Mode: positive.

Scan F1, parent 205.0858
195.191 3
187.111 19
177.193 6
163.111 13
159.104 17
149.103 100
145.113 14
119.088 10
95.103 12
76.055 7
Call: Ion formula probably C12H13O3+. A better scan would help confirm this. Much of the strong signal is not assigned to this ion. Retention time: 1.5 min.

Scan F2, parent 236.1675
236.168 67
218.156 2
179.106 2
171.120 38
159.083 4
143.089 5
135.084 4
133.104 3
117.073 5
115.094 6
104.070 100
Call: Formula candidates: C11H26NO2S+ 0.79. Top candidate: [M+H]+ of C11H25NO2S. Assuming C11H26NO2S+: peaks explained: 171.120 C10H19S+, 143.089 C8H15S+, 117.073 C6H13S+, 104.070 C4H10NO2+. Retention time: 1.6 min.

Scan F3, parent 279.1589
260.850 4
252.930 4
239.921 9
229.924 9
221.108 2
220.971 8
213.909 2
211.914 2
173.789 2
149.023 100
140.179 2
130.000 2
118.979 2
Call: Likely formula C16H22O4 ([M+H]+, ion C16H23O4+). A better scan would help confirm this. Estimated probability 0.91. Retention time: 1.6 min.
Candidates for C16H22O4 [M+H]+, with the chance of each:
  Dibutyl phthalate, CCCCOC(=O)c1ccccc1C(=O)OCCCC (0.15)
  not listed (0.85)

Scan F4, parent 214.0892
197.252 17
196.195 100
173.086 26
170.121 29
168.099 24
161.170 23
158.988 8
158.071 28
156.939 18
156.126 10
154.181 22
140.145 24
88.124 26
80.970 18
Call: Ion formula probably C10H16NO2S+. A better scan would help confirm this. Much of the strong signal is not assigned to this ion. Retention time: 1.7 min.

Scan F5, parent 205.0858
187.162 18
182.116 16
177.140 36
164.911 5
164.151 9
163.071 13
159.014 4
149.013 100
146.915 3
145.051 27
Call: Ion formula probably C12H13O3+. A better scan would help confirm this. Much of the strong signal is not assigned to this ion. Retention time: 1.9 min.

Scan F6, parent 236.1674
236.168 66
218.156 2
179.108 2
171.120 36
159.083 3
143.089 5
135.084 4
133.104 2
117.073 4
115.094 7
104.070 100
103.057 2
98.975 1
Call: Formula candidates: C11H26NO2S+ 0.88. Top candidate: [M+H]+ of C11H25NO2S. Assuming C11H26NO2S+: fragments: 171.120 C10H19S+, 104.070 C4H10NO2+. Retention time: 2.0 min.

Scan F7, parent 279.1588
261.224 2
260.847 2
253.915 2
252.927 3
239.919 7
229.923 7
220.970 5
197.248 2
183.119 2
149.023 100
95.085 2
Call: Likely formula C16H22O4 ([M+H]+, ion C16H23O4+). Class: Benzene and substituted derivatives. A better scan would help confirm this. Estimated probability 0.81. Retention time: 2.0 min.
Candidates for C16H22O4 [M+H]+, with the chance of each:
  Dibutyl phthalate, CCCCOC(=O)c1ccccc1C(=O)OCCCC (0.27)
  Diisobutyl phthalate, CC(C)COC(=O)c1ccccc1C(=O)OCC(C)C (0.07)
  Octyl hydrogen phthalate, CCCCCCCCOC(=O)c1ccccc1C(=O)O (0.06)
  not listed (0.60)

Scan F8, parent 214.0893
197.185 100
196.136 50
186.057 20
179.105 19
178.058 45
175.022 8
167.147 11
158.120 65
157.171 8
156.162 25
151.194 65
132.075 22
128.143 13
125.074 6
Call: Ion formula probably C10H16NO2S+. A better scan would help confirm this. Much of the strong signal is not assigned to this ion. Retention time: 2.1 min.

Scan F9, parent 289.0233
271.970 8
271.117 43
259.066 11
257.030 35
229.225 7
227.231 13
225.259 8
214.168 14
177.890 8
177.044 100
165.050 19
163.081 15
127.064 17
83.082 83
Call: Composition C7H15O8P2+; not identified further. A better scan would help confirm this. Much of the strong signal is not assigned to this ion. Retention time: 2.3 min.

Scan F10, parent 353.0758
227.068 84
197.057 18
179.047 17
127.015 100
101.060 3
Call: Main product ions: 227.068 C7H16O6P+, 197.057 C6H14O5P+, 127.015 C2H8O4P+. Likely formula C9H22O10P2 ([M+H]+, ion C9H23O10P2+). Estimated probability 0.83. Retention time: 2.3 min.
Candidates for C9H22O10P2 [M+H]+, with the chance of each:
  COP(=O)(OC)OCC(CO)(CO)COP(=O)(OC)OC (in silico) (0.18)
  not listed (0.82)

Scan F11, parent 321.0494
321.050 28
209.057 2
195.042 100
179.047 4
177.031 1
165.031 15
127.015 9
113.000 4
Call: Formula candidates: C8H19O9P2+ 0.57; C14H15ClNaO5+ 0.16. Top candidate: [M+H]+ of C8H18O9P2. Assuming C8H19O9P2+: main product ions: 195.042 C6H12O5P+, 165.031 C5H10O4P+, 127.015 C2H8O4P+. Retention time: 2.4 min.

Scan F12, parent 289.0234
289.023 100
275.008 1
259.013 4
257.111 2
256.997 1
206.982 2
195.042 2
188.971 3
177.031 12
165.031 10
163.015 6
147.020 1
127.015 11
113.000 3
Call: Losses from the precursor: CH2O to 259.013. Fragments: 177.031 C6H10O4P+, 165.031 C5H10O4P+, 163.015 C5H8O4P+, 127.015 C2H8O4P+. Likely COP1(=O)OCC2(CO1)COP(=O)(OC)OC2 (C7H14O8P2, [M+H]+). Estimated probability 0.78. Retention time: 2.4 min.
Candidates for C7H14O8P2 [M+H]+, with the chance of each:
  COP1(=O)OCC2(CO1)COP(=O)(OC)OC2 (0.78)
  not listed (0.22)

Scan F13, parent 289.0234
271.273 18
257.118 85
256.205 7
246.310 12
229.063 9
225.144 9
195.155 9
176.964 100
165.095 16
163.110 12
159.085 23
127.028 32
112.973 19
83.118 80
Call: Composition C7H15O8P2+; not identified further. A better scan would help confirm this. Much of the strong signal is not assigned to this ion. Retention time: 2.4 min.

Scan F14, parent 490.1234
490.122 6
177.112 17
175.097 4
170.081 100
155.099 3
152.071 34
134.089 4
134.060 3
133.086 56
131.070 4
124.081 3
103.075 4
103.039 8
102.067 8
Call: Fragments with one fitting formula: 170.081 C8H12NO3+, 152.071 C8H10NO2+, 133.086 C6H13O3+, 103.039 C4H7O3+. Retention time: 2.4 min.

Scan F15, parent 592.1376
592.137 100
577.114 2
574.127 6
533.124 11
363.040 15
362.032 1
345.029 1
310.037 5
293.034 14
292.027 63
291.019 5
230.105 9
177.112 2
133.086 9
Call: Fragments with one fitting formula: 133.086 C6H13O3+. Formula candidates: C23H25F3N3O12+ 0.09. Retention time: 2.4 min.

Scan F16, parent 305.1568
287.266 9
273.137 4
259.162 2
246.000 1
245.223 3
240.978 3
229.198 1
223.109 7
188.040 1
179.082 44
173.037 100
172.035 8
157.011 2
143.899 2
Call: Composition C12H26NaO7+; not identified further. This ion alone may not settle the call. Much of the strong signal is not assigned to this ion. Retention time: 2.5 min.

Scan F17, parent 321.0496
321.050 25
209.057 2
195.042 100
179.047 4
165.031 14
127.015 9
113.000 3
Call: Formula candidates: C8H19O9P2+ 0.31. Retention time: 2.5 min.

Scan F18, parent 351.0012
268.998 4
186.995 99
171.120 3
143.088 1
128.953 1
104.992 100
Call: Reads as salt cluster ion (C8H12O8Na5+). Estimated probability 0.97. Retention time: 2.5 min.

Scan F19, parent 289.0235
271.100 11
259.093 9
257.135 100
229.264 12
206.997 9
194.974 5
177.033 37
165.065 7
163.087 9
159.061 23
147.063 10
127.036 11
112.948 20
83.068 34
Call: Ion formula probably C7H15O8P2+. A better scan would help confirm this. Much of the strong signal is not assigned to this ion. Retention time: 2.6 min.

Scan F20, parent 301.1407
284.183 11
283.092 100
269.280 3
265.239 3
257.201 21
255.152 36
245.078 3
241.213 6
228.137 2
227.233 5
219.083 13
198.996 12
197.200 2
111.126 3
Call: Composition C16H22NaO4+; not identified further. This ion alone may not settle the call. Much of the strong signal is not assigned to this ion. Retention time: 2.6 min.

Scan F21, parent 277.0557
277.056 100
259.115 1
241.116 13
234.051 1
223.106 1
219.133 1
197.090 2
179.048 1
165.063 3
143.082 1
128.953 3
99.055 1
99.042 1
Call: Losses from the precursor: HPO3 to 197.090. Fragments with one fitting formula: 99.055 C4H7N2O+. Retention time: 2.6 min.

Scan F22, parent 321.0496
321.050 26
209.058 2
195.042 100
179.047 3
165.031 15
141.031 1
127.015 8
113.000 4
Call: Formula candidates: C8H19O9P2+ 0.28. Retention time: 2.7 min.

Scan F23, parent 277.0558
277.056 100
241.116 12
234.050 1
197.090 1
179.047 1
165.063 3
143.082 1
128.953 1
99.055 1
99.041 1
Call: Losses from the precursor: HPO3 to 197.090. Retention time: 2.8 min.

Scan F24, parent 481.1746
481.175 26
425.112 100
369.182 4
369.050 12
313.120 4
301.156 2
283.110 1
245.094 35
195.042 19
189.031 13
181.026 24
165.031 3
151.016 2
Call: Losses from the precursor: C4H8 to 425.112. Formula candidates: C20H35O9P2+ 0.18. Retention time: 2.9 min.

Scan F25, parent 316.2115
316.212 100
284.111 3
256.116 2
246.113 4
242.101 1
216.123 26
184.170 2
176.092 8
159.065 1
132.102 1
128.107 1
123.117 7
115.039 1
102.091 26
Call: Peaks explained: 216.123 C10H18NO4+, 184.170 C11H22NO+, 176.092 C7H14NO4+, 159.065 C7H11O4+, 123.117 C9H15+, 102.091 C5H12NO+. Tentatively COC(=O)CCC(=O)OCCN1C(C)(C)CC(O)CC1(C)C (C16H29NO5, [M+H]+). Class: Fatty Acyls. Estimated probability 0.60. Retention time: 2.9 min.
Candidates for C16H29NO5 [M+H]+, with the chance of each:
  COC(=O)CCC(=O)OCCN1C(C)(C)CC(O)CC1(C)C (0.60)
  C=C(CC(=O)OC)OOCCN1C(C)(C)CC(O)CC1(C)C (0.07)
  COC(=O)CCC(=O)OCCN1C(C)(C)CCC(O)C1(C)C (0.05)
  not listed (0.28)

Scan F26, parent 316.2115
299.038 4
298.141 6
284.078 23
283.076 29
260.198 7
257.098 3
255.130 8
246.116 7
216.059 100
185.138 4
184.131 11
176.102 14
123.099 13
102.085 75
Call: Composition C16H30NO5+; not identified further. A better scan would help confirm this. Much of the strong signal is not assigned to this ion. Retention time: 2.9 min.

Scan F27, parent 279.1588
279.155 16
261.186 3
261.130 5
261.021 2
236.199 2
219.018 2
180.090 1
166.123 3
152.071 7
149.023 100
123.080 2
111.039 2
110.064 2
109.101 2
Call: Likely formula C16H22O4 ([M+H]+, ion C16H23O4+). Class: Benzene and substituted derivatives. A better scan would help confirm this. Estimated probability 0.84. Retention time: 3.0 min.
Candidates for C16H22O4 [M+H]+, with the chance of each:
  Dibutyl phthalate, CCCCOC(=O)c1ccccc1C(=O)OCCCC (0.08)
  Diisobutyl phthalate, CC(C)COC(=O)c1ccccc1C(=O)OCC(C)C (0.04)
  Octyl hydrogen phthalate, CCCCCCCCOC(=O)c1ccccc1C(=O)O (0.03)
  not listed (0.85)

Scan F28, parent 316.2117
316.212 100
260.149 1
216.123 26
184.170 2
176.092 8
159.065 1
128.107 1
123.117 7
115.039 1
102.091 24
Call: Fragment formulas: 216.123 C10H18NO4+, 176.092 C7H14NO4+, 123.117 C9H15+, 102.091 C5H12NO+. Tentatively COC(=O)CCC(=O)OCCN1C(C)(C)CC(O)CC1(C)C (C16H29NO5, [M+H]+). Class: Fatty Acyls. Estimated probability 0.62. Retention time: 3.1 min.
Candidates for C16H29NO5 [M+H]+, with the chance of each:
  COC(=O)CCC(=O)OCCN1C(C)(C)CC(O)CC1(C)C (0.62)
  C=C(CC(=O)OC)OOCCN1C(C)(C)CC(O)CC1(C)C (0.07)
  COC(=O)CCC(=O)OCCN1C(C)(C)CCC(O)C1(C)C (0.05)
  not listed (0.26)

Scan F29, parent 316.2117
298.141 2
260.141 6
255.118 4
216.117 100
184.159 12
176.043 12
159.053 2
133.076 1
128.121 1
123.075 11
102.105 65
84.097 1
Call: Composition C16H30NO5+; not identified further. A better scan would help confirm this. Much of the strong signal is not assigned to this ion. Retention time: 3.1 min.

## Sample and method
Acquired on: LTQ Velos ETD
Method: lipidomics LC-MS/MS positive mode
Run type: pooled QC
Study: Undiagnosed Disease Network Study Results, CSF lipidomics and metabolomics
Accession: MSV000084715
